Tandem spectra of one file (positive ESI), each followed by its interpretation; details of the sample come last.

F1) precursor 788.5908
91.054,14 "C7H7+";93.070,20 "C7H9+";95.085,17 "C7H11+";105.070,12 "C8H9+";107.085,13 "C8H11+";109.101,9 "C8H13+";117.070,10 "C9H9+";119.085,16 "C9H11+";121.101,16 "C9H13+";131.085,14 "C10H11+";133.101,11 "C10H13+";135.117,8 "C10H15+";145.102,9 "C11H13+";159.117,8 "C12H15+";184.073,27 "C5H15NO4P+";363.289,45 "C23H39O3+";647.503,100 "C39H70NO4P+•";648.505,16
What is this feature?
Ion formula probably C42H83N3O8P+. This ion alone may not settle the call. Confidence 0.76. The spectrum may be mixed. tR 9.0 min. Collision energy 30.

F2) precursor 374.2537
74.096,51 "C4H12N+";85.040,46;88.112,100 "C5H14N+";102.127,48 "C6H16N+";228.058,42;242.026,45;289.730,42
Identity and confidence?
Ion formula probably C19H36NO6+. A better scan would help confirm this. Confidence 0.85. The spectrum may be mixed. tR 9.1 min. Collision energy 30.

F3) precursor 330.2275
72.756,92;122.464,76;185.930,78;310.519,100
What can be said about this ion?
Ion formula probably C17H32NO5+. A better scan would help confirm this. Some main peaks are unassigned, so the spectrum may be mixed. The spectrum may be mixed. tR 9.1 min. Collision energy 30.

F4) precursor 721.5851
123.117,5 "C9H15+";166.157,3;184.073,100 "C5H15NO4P+";185.077,5;186.079,4;202.107,6 "C9H16NO4+";305.141,4
Annotation?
Likely formula C39H81N2O7P ([M+H]+, ion C39H82N2O7P+). Confidence 0.74. tR 9.1 min. Collision energy 30.

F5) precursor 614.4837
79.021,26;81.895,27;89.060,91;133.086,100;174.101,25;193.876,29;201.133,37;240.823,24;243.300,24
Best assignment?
Ion formula probably C31H68NO10+. tR 9.1 min. Collision energy 30.

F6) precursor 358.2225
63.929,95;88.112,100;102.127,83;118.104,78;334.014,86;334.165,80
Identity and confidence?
Ion formula probably C18H32NO6+. This ion alone may not settle the call. Some main peaks are unassigned, so the spectrum may be mixed. The spectrum may be mixed. tR 9.1 min. Collision energy 30.

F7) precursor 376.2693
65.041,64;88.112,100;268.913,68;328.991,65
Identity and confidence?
Ion formula probably C19H38NO6+. Some main peaks are unassigned, so the spectrum may be mixed. The spectrum may be mixed. tR 9.1 min. Collision energy 30.

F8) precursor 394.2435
88.112,100 "C5H14N+";89.060,99 "C4H9O2+";136.455,82;171.232,95
What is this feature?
Ion formula probably C18H36NO8+. This ion alone may not settle the call. Confidence 0.84. The spectrum may be mixed. tR 9.1 min. Collision energy 30.

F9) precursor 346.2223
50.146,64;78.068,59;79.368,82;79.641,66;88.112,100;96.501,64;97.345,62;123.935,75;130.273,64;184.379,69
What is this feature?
Ion formula probably C17H32NO6+. A better scan would help confirm this. Some main peaks are unassigned, so the spectrum may be mixed. tR 9.1 min. Collision energy 30.

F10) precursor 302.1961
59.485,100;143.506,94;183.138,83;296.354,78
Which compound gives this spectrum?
Ion formula probably C15H28NO5+. A better scan would help confirm this. Some main peaks are unassigned, so the spectrum may be mixed. tR 9.1 min. Collision energy 30.

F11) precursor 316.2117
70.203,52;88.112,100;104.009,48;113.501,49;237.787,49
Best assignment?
Ion formula probably C16H30NO5+. A better scan would help confirm this. Some main peaks are unassigned, so the spectrum may be mixed. The spectrum may be mixed. tR 9.1 min. Collision energy 30.

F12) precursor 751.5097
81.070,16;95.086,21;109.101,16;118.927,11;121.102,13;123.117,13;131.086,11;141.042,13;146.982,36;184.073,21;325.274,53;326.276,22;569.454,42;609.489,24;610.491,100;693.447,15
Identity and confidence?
Composition C42H73NO8P+; not identified further. What was isolated is the M+1 isotope of that ion. tR 9.1 min. Collision energy 30.

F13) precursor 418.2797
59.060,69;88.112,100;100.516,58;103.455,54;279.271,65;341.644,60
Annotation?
Ion formula probably C21H40NO7+. A better scan would help confirm this. Some main peaks are unassigned, so the spectrum may be mixed. The spectrum may be mixed. tR 9.1 min. Collision energy 30.

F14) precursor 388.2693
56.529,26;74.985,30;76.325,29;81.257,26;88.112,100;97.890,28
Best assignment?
Ion formula probably C20H38NO6+. A better scan would help confirm this. Some main peaks are unassigned, so the spectrum may be mixed. The spectrum may be mixed. tR 9.1 min. Collision energy 30.

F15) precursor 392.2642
57.070,10 "C4H9+";71.086,12 "C5H11+";73.882,4;88.112,10 "C5H14N+";97.065,5 "C6H9O+";99.045,5 "C5H7O2+";129.895,5;149.023,100 "C8H5O3+";150.027,37;167.034,11 "C8H7O4+";185.066,5 "C5H13O7+";214.106,5;328.105,4;384.455,5
Which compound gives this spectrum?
Ion formula probably C19H38NO7+. This ion alone may not settle the call. Confidence 0.71. The spectrum may be mixed. tR 9.1 min. Collision energy 30.

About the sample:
Sample origin: Caenorhabditis elegans
Acquired on: Thermo Orbitrap ID-X Tribrid
Material: whole worms (day 1 adults)
Method: positive mode lipidomics, C18
Genotype: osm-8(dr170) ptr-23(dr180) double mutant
Medium: NGM plates with OP50, 51 mM NaCl
Time: day 1 adult
Run details: sample source: C.Elegans tissue
Study: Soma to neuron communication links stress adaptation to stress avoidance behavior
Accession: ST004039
